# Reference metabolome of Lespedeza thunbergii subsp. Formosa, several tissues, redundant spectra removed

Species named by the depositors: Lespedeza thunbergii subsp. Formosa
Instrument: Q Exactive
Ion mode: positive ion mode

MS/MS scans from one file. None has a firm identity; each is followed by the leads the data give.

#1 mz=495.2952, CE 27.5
VS (over 60%):
81.034 [C5H5O+], 193.122 [C12H17O2+], 211.133 [C12H19O3+], 495.295 [C27H43O8+ precursor]
S (25 to 60%):
67.055 [C5H7+], 79.055 [C6H7+], 81.071 [C6H9+], 83.086 [C6H11+], 85.029 [C4H5O2+], 91.055 [C7H7+], 95.050 [C6H7O+], 119.086 [C9H11+]
M (5 to 25%):
93.070 [C7H9+], 105.070 [C8H9+]
What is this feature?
Ion formula probably C27H43O8+.

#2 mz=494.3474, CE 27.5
VS (over 60%):
494.347 [C28H48NO6+ precursor]
S (25 to 60%):
149.023 [C8H5O3+], 193.049 [C10H9O4+], 237.076 [C12H13O5+], 284.295 [C18H38NO+]
M (5 to 25%):
70.066 [C4H8N+], 88.076 [C4H10NO+], 102.092 [C5H12NO+]
W (up to 5%):
57.071 [C4H9+], 58.066, 71.086
Best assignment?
Ion formula probably C28H48NO6+.

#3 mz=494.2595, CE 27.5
VS (over 60%):
279.159, 297.169 [C16H25O5+ loss of C6H15NO6]
S (25 to 60%):
81.071 [C6H9+], 337.118
M (5 to 25%):
67.055 [C5H7+], 81.034 [C5H5O+], 93.070 [C7H9+], 95.086 [C7H11+], 107.049 [C7H7O+], 187.111 [C13H15O+], 265.133, 309.124, 338.125, 369.144
What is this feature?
Ion formula probably C22H40NO11+.

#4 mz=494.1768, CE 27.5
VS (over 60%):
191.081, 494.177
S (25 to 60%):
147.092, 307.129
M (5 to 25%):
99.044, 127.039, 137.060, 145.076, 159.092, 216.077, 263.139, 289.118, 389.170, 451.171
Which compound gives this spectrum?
Likely calcium adduct ion: CaC16H35N2O11Na+.

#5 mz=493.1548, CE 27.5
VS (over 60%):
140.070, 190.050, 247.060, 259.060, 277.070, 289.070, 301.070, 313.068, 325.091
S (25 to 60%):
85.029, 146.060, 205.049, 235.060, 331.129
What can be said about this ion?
Ion C20H29O14+, likely [M+H]+ of C20H28O14; structure open.

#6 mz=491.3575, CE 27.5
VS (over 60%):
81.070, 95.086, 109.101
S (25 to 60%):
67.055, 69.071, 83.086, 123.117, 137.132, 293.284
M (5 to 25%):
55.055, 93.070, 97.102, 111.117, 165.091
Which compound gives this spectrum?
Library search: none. Ranked ion formulas (unconfirmed): C26H51O8+ (77% of fragment height). If right, neutral C26H50O8, [M+H]+. If C26H51O8+: main product ions: 293.284 C20H37O+, 165.091 C10H13O2+, 137.132 C10H17+, 123.117 C9H15+, 111.117 C8H15+, 109.101 C8H13+, 97.102 C7H13+, 95.086 C7H11+, 93.070 C7H9+, 83.086 C6H11+, 81.070 C6H9+, 69.071 C5H9+, 67.055 C5H7+, 55.055 C4H7+.

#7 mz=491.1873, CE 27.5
VS (over 60%):
359.145 [C15H23N2O8+ loss of C5H8O4]
S (25 to 60%):
148.063 [C8H8N2O+•], 149.071 [C8H9N2O+], 179.081 [C9H11N2O2+], 197.092 [C9H13N2O3+], 491.187 [C20H31N2O12+ precursor]
M (5 to 25%):
57.034 [C3H5O+], 73.029 [C3H5O2+], 85.029 [C4H5O2+], 119.061 [C7H7N2+], 147.055 [C8H7N2O+], 165.066 [C8H9N2O2+], 166.074
W (up to 5%):
69.034 [C4H5O+]
What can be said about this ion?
Ion formula probably C20H31N2O12+.

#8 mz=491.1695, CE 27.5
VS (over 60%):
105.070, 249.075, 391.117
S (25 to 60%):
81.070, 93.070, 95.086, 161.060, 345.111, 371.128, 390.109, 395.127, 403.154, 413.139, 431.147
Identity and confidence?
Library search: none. Formula: undetermined. Neutral losses: C6H10O4 to 345.111. Small ions: 105.070 C8H9+, 95.086 C7H11+, 93.070 C7H9+, 81.070 C6H9+.

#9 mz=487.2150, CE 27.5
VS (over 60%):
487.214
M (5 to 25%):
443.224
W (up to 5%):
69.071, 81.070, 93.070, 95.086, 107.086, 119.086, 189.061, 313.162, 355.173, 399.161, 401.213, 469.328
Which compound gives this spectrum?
Ion C21H36NaO11+, likely [M+Na]+ of C21H36O11; structure open.

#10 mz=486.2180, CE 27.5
VS (over 60%):
83.050 [C5H7O+], 157.086 [C8H13O3+]
S (25 to 60%):
55.055 [C4H7+], 117.055 [C5H9O3+], 175.097 [C8H15O4+]
M (5 to 25%):
57.034 [C3H5O+], 59.050 [C3H7O+], 85.029 [C4H5O2+], 159.065 [C7H11O4+], 199.096 [C10H15O4+], 239.127 [C13H19O4+], 259.081 [C11H15O7+], 293.086 [C11H17O9+ loss of C8H19NO4], 333.118
Identity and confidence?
Ion C19H36NO13+, likely [M+NH4]+ of C19H32O13; structure open.
Possible structures for C19H32O13 [M+NH4]+ (probability): CC=C(C)C(=O)OCC(CO)OC1OC(COC2OCC(O)(CO)C2O)C(O)C(O)C1O (0.20) | other (0.80)

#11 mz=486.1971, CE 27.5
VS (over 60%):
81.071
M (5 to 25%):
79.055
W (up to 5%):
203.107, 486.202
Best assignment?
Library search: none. Ranked ion formulas (unconfirmed): C22H32NO11+ (93% of fragment height). If right, neutral C22H28O11, [M+NH4]+. If C22H32NO11+: fragments: 81.071 C6H9+, 79.055 C6H7+.

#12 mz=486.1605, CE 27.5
VS (over 60%):
174.055 [C10H8NO2+], 354.118 [C16H20NO8+ loss of C5H8O4]
S (25 to 60%):
192.065 [C10H10NO3+]
M (5 to 25%):
57.034 [C3H5O+], 73.029 [C3H5O2+], 85.029 [C4H5O2+], 146.060 [C9H8NO+], 486.160 [C21H28NO12+ precursor]
W (up to 5%):
61.029, 69.034 [C4H5O+], 97.029, 118.065, 122.060
Best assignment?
Ion C21H28NO12+, likely [M+H]+ of C21H27NO12; structure open.

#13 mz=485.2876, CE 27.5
VS (over 60%):
313.274 [C19H37O3+ loss of C3H9O6P]
S (25 to 60%):
57.071 [C4H9+]
M (5 to 25%):
57.034 [C3H5O+], 67.055 [C5H7+], 71.086 [C5H11+], 81.071 [C6H9+], 85.102 [C6H13+], 89.060 [C4H9O2+], 95.086 [C7H11+], 98.985 [H4O4P+], 107.086 [C8H11+], 109.102 [C8H13+], 119.086 [C9H11+], 467.314
Best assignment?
Probably LPG 16:0, C22H45O9P, as [M+H]+.

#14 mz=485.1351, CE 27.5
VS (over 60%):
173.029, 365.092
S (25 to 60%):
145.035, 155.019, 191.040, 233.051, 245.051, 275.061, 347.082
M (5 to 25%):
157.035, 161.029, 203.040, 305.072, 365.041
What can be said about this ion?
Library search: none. Ranked ion formulas (unconfirmed): C22H26N2NaO7S+ (97% of fragment height). Neutral losses: C6H12O6 to 305.072, C12H20O10 to 161.029.

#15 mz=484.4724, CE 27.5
VS (over 60%):
484.472 [C30H62NO3+ precursor]
S (25 to 60%):
228.232 [C14H30NO+], 283.263 [C18H35O2+]
M (5 to 25%):
57.071 [C4H9+], 70.066 [C4H8N+], 71.086 [C5H11+], 88.076 [C4H10NO+], 102.092 [C5H12NO+], 255.232 [C16H31O2+], 256.264 [C16H34NO+]
W (up to 5%):
67.055 [C5H7+], 85.102 [C6H13+], 95.086 [C7H11+], 246.244 [C14H32NO2+]
What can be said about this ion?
Ion formula probably C30H62NO3+.
